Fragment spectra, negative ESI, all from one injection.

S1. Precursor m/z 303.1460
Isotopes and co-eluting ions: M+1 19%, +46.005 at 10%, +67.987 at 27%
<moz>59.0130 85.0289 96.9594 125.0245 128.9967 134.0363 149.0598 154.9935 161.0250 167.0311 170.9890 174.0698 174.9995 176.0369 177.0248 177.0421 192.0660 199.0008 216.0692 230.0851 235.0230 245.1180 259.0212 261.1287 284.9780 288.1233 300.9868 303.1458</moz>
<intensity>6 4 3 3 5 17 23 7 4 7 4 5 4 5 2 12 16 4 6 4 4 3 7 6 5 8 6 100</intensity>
C15H19N4O3-; most likely C15H20N4O3 as [M-H]-. No structure assigned. tR 5.3 min. Energy setting: 40.

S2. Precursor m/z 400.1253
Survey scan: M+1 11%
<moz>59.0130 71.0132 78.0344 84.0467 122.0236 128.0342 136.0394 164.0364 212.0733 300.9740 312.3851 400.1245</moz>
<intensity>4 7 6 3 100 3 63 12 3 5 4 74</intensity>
Unknown. tR 5.3 min. Energy setting: 40.

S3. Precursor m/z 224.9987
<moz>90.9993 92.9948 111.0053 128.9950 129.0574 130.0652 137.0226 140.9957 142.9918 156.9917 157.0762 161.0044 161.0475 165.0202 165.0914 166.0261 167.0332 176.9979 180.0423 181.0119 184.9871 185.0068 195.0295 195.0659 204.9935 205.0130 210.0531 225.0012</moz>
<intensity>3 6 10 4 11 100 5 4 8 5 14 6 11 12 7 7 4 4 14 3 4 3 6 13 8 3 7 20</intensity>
No annotation. The spectrum may be mixed. tR 5.3 min. Energy setting: 40.

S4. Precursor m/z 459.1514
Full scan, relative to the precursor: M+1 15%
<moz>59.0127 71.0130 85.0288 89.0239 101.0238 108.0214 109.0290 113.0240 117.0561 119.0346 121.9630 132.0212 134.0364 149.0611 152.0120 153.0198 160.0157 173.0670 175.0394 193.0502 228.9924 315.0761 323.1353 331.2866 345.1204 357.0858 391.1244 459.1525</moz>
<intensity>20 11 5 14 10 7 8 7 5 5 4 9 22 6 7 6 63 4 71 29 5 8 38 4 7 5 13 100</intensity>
Unassigned. tR 5.3 min. Energy setting: 40.

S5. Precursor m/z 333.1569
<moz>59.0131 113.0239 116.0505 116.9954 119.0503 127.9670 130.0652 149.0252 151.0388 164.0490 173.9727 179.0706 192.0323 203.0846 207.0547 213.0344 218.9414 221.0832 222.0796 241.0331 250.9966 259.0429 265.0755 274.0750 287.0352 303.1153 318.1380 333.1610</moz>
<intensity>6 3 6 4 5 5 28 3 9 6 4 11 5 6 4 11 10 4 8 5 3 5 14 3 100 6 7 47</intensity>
Unassigned. The spectrum may be mixed. tR 5.3 min. Energy setting: 40.

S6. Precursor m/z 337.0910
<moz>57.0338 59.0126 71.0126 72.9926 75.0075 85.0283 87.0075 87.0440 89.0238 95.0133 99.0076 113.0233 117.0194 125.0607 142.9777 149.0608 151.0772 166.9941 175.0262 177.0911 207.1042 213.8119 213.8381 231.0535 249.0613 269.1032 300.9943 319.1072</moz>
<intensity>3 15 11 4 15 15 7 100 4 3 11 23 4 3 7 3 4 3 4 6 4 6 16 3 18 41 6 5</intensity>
<label>"" "C2H3O2-" "C3H3O2-" "C2HO3-" "C2H3O3-" "C4H5O2-" "C3H3O3-" "C4H7O2-" "C3H5O3-" "" "C4H3O3-" "C5H5O3-" "" "" "" "" "" "" "" "C11H13O2-" "" "" "" "" "" "" "" ""</label>
C14H18NaO8-; most likely C13H18O6 as [M-H+HCOONa]-. No structure assigned. Another ion of the same compound would help confirm this. The spectrum may be mixed. tR 5.3 min. Energy setting: 40.

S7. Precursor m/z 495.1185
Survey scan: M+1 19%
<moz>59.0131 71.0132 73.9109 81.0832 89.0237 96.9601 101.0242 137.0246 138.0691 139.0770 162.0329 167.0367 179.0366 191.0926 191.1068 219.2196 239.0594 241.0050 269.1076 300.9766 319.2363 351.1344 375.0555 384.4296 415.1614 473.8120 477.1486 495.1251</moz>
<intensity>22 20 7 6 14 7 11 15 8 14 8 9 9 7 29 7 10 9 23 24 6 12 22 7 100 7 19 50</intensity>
No annotation. tR 5.3 min. Energy setting: 40.

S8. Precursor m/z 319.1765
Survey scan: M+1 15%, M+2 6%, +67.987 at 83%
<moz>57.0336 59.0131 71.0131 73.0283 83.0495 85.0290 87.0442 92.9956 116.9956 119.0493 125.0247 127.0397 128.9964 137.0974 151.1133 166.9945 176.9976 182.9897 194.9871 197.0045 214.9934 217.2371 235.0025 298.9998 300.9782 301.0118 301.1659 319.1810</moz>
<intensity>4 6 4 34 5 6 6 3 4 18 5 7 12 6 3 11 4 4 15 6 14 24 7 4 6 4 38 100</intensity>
Unassigned. tR 5.3 min. Energy setting: 40.

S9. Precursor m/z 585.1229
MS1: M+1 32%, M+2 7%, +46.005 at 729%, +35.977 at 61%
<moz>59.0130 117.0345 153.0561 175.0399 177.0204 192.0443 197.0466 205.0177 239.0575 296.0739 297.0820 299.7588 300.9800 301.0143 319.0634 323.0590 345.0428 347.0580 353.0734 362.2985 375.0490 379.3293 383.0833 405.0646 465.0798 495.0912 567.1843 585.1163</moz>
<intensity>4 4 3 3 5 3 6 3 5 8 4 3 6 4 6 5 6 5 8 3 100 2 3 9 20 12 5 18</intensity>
Ion formula C26H26NaO14-; adduct and structure open. Another ion of the same compound would help confirm this. tR 5.3 min. Energy setting: 40.

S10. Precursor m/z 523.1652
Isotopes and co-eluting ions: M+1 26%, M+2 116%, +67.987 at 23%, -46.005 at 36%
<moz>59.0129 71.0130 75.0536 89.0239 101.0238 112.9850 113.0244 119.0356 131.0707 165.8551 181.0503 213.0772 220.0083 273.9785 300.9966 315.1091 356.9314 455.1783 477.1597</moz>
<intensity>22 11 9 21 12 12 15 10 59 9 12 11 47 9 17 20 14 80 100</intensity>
<label>"C2H3O2-" "C3H3O2-" "" "C3H5O3-" "C4H5O3-" "" "C5H5O3-" "" "C6H11O3-" "" "" "" "" "" "" "" "" "" "C20H29O13-"</label>
Ion formula probably C21H31O15-. Another ion of the same compound would help confirm this. tR 5.3 min. Energy setting: 40.

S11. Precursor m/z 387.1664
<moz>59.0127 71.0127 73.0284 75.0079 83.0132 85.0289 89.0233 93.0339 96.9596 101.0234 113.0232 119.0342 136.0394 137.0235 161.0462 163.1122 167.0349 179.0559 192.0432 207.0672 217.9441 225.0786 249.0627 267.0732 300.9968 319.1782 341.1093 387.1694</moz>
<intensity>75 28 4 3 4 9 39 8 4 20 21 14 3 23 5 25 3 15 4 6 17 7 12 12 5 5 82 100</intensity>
No confident match or formula. The spectrum may be mixed. tR 5.3 min. Energy setting: 40.

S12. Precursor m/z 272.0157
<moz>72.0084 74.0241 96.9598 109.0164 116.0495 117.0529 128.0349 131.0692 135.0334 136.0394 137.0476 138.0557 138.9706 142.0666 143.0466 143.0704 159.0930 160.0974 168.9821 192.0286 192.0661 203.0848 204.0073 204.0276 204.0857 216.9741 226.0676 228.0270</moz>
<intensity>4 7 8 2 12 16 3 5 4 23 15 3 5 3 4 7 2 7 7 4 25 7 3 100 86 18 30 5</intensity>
Unknown. The spectrum may be mixed. tR 5.3 min. Energy setting: 40.

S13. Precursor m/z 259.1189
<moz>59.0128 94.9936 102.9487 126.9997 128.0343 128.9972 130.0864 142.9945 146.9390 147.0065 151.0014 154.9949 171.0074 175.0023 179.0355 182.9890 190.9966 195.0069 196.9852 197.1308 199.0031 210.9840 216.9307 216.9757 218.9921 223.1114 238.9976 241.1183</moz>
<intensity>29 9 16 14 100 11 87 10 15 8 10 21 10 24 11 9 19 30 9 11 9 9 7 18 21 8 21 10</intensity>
Not annotated. The spectrum may be mixed. tR 5.3 min. Energy setting: 40.

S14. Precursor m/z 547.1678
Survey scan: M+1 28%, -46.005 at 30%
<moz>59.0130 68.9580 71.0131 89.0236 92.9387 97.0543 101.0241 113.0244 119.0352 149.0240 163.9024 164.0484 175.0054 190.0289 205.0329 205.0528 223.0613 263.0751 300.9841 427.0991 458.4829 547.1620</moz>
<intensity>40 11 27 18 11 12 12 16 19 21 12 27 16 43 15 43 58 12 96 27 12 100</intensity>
Ion formula C23H31O15-; adduct and structure open. tR 5.3 min. Energy setting: 40.

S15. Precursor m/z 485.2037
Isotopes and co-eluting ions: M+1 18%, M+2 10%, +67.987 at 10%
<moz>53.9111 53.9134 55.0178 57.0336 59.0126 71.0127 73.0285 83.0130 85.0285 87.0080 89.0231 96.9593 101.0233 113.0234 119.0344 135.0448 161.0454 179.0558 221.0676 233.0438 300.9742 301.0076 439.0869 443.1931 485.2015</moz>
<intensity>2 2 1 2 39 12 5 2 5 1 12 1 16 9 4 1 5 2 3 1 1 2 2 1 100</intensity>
<label>"" "" "" "C3H5O-" "C2H3O2-" "C3H3O2-" "C3H5O2-" "C4H3O2-" "C4H5O2-" "" "C3H5O3-" "" "C4H5O3-" "C5H5O3-" "C4H7O4-" "" "" "C6H11O6-" "" "" "" "" "" "" "precursor"</label>
C23H33O11-; most likely C23H34O11 as [M-H]-. No structure assigned. tR 5.3 min. Energy setting: 40.

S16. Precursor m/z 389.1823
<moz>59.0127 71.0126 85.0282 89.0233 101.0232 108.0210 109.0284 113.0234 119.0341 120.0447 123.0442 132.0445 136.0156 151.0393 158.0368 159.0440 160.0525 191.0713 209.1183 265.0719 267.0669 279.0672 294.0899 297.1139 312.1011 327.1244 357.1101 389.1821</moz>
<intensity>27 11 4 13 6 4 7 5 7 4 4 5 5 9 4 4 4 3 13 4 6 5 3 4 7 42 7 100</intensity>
Mass differences fit C6H12O6 to 209.1183. The spectrum may be mixed. tR 5.3 min. Energy setting: 40.

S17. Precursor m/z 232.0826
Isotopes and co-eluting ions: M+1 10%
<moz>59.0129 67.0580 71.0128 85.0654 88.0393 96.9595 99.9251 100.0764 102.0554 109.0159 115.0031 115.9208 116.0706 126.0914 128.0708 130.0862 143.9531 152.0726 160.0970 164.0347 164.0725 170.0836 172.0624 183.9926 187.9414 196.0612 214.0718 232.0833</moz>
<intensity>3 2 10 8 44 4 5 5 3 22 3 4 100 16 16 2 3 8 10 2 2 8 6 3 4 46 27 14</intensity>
<label>"" "" "C3H3O2-" "C5H9O-" "C3H6NO2-" "" "" "C5H10NO-" "" "C5H3NO2-•" "" "" "C5H10NO2- (piece *NC(C(=O)O)C(C)C)" "C7H12NO-" "C6H10NO2-" "" "" "" "C7H14NO3-" "" "" "" "" "" "" "" "" "precursor"</label>
Likely CC(C)C(NC(=O)C(O)CC(=O)O)C(=O)O (C9H15NO6, [M-H]-). Class: Carboxylic acids and derivatives. tR 5.3 min. Energy setting: 40.
Chance of each structure for C9H15NO6 [M-H]-: CC(C)C(NC(=O)C(O)CC(=O)O)C(=O)O: 0.74; none of these: 0.26

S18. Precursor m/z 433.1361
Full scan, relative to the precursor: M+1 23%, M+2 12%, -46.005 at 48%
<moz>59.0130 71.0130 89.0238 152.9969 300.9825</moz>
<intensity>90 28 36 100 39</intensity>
<label>"C2H3O2-" "C3H3O2-" "C3H5O3-" "" ""</label>
Ion formula probably C18H25O12-. tR 5.3 min. Energy setting: 40.

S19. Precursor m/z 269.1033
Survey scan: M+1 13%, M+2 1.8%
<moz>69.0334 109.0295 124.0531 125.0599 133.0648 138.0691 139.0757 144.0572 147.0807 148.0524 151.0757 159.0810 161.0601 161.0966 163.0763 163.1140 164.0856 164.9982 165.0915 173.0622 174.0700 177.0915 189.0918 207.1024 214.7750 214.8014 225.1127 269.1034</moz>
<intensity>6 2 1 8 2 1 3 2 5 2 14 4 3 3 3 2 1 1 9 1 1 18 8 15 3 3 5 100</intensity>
Mass differences fit CO2 to 225.1127. tR 5.3 min. Energy setting: 40.

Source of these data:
Source: Triticum aestivum
Instrument: Thermo Q Exactive HF-X Orbitrap
Study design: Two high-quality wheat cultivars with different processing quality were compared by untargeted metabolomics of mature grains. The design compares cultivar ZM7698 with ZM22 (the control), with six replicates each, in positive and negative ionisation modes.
Sample metadata: material: grain; method: negative polarity, C18; extract: 80% methanol; strain: Zhengmai 7698; sample source: wheat grains
Study: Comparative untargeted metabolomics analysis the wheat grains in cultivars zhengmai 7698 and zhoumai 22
